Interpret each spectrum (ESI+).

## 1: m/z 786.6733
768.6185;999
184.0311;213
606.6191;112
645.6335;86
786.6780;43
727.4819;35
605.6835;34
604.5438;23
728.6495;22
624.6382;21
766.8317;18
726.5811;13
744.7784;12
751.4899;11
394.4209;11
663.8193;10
Ion formula probably C46H90NO8+. The selected precursor is its M+2 isotope peak. Retention 1424 s.

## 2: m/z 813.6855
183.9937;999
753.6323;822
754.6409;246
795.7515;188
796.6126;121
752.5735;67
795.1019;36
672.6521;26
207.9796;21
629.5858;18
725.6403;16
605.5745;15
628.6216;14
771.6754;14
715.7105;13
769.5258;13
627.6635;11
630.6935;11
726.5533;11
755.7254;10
Ion formula probably C47H94N2O6P+. A better scan would help confirm this. Retention 1430 s.

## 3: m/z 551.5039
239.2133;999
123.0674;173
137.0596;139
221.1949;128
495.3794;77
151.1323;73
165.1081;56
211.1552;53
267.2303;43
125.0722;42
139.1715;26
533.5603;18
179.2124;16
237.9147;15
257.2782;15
Ion formula C35H67O4+; adduct and structure open. A better scan would help confirm this. Some main peaks are unassigned, so the spectrum may be mixed. Retention 1400 s.

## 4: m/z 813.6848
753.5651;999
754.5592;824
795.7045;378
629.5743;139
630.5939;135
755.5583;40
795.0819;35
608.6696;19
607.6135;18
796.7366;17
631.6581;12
Ion formula probably C47H94N2O6P+. A better scan would help confirm this. Some main peaks are unassigned, so the spectrum may be mixed. Retention 1398 s.

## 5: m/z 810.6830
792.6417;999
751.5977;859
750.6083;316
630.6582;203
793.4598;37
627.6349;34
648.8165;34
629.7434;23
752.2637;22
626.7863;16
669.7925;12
Ion formula probably C48H92NO8+. A better scan would help confirm this. Retention 1416 s.

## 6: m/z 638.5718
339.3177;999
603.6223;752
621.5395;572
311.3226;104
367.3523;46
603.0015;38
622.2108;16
Ion formula probably C39H76NO5+. Some main peaks are unassigned, so the spectrum may be mixed. Retention 1408 s.

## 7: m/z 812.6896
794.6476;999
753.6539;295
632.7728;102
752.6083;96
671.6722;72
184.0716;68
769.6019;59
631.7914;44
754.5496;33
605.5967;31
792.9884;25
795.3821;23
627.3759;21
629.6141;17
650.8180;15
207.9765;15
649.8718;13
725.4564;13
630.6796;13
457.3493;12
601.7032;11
Ion formula probably C48H92NO8+. The selected precursor is its M+2 isotope peak. Retention 1419 s.

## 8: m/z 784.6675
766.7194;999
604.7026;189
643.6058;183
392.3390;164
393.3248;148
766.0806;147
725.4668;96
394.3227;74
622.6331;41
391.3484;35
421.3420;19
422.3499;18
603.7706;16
Ion formula probably C46H90NO8+. A better scan would help confirm this. Some main peaks are unassigned, so the spectrum may be mixed. Retention 1420 s.

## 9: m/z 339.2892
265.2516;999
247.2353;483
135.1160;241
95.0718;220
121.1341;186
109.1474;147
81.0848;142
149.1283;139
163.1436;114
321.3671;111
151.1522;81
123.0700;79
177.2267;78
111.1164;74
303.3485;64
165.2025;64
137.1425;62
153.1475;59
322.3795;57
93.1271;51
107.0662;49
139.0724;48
Ion C21H39O3+, likely [M+H]+ of C21H38O3; structure open. Some main peaks are unassigned, so the spectrum may be mixed. Retention 1407 s.

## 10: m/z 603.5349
265.2883;999 (C19H37+)
247.2625;263
529.5280;230
339.4057;226
321.2880;189
135.1013;116 (C6H15O3+)
149.0985;80
511.5991;69
293.3604;60
547.6697;54
151.1597;50
585.6425;44
165.2109;44
177.1439;43
137.1002;31
303.2891;30
323.3612;28
287.3249;24
337.3346;20
363.4018;19
153.1413;19
191.1716;17
Ion formula probably C39H71O4+. (p = 0.84). Retention 1409 s.

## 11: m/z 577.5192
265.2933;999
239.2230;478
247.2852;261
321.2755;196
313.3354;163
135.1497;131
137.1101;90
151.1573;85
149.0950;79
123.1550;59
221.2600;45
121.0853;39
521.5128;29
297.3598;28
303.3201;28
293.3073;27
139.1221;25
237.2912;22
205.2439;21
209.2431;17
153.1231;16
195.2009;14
Ion formula probably C37H69O4+. A better scan would help confirm this. Some main peaks are unassigned, so the spectrum may be mixed. Retention 1404 s.

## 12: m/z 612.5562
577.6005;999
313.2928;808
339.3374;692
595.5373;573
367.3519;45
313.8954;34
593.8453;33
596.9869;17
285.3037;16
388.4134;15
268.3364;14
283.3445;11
Ion formula probably C37H74NO5+. A better scan would help confirm this. Some main peaks are unassigned, so the spectrum may be mixed. Retention 1403 s.

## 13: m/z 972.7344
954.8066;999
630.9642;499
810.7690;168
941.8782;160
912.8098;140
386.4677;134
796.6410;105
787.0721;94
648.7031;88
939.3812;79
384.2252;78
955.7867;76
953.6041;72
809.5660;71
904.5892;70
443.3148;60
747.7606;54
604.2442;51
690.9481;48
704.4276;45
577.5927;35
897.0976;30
Ion formula probably C54H102NO13+. A better scan would help confirm this. Retention 1391 s.

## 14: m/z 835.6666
776.5949;999 (C44H84NNaO6P+ (C3H9N lost))
777.4362;412
652.7338;173
Tentatively the lipid SM 42:2;O2 (C47H93N2O6P, [M+Na]+). (p = 0.51). Retention 1400 s.

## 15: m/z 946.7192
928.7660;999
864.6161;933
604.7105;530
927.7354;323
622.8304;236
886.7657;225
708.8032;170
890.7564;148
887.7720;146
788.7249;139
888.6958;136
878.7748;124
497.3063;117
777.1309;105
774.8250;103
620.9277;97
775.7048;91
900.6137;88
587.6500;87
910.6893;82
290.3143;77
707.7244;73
Ion formula probably C52H100NO13+. A better scan would help confirm this. Retention 1395 s.

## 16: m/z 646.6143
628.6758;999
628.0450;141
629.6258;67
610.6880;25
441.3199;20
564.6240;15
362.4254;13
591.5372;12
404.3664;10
Ion formula C42H80NO3+; adduct and structure open. A better scan would help confirm this. Some main peaks are unassigned, so the spectrum may be mixed. Retention 1429 s.

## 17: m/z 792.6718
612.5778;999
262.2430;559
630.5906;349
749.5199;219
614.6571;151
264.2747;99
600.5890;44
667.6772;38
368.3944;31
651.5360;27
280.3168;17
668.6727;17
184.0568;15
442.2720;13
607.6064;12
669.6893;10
Ion formula C48H90NO7+; adduct and structure open. A better scan would help confirm this. Retention 1431 s.

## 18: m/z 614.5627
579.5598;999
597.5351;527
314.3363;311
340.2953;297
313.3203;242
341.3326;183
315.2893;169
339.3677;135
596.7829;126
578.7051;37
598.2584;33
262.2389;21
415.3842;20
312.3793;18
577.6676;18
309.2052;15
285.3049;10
Ion formula probably C37H74NO5+. The selected precursor is its M+2 isotope peak. Retention 1408 s.

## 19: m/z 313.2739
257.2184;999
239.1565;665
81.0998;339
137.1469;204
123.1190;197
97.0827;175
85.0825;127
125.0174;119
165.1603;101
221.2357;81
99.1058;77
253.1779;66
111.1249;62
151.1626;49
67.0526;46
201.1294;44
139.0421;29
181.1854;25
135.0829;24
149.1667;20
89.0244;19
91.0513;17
Ion formula C19H37O3+; adduct and structure open. A better scan would help confirm this. Some main peaks are unassigned, so the spectrum may be mixed. Retention 1411 s.

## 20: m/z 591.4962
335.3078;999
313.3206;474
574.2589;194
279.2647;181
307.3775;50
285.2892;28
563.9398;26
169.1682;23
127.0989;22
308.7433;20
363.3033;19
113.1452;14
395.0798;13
Ion formula C35H68NaO5+; adduct and structure open. Another ion of the same compound would help confirm this. Retention 1402 s.

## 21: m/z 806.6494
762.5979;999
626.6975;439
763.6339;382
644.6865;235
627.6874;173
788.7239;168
Ion formula probably C46H89NNaO8+. Another ion of the same compound would help confirm this. Retention 1420 s.

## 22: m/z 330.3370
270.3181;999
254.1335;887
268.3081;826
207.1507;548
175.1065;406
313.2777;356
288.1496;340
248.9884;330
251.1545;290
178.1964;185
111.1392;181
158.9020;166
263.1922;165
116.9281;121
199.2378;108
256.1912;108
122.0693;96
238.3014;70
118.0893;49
Ion formula probably C20H44NO2+. Some main peaks are unassigned, so the spectrum may be mixed. Retention 1424 s.

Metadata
Source: Homo sapiens
Acquired on: LTQ Orbitrap Velos
Time: 48 h
Material: cells
Treatment: viral protein NSP8 plasmid
Strain: HEK293T
Study: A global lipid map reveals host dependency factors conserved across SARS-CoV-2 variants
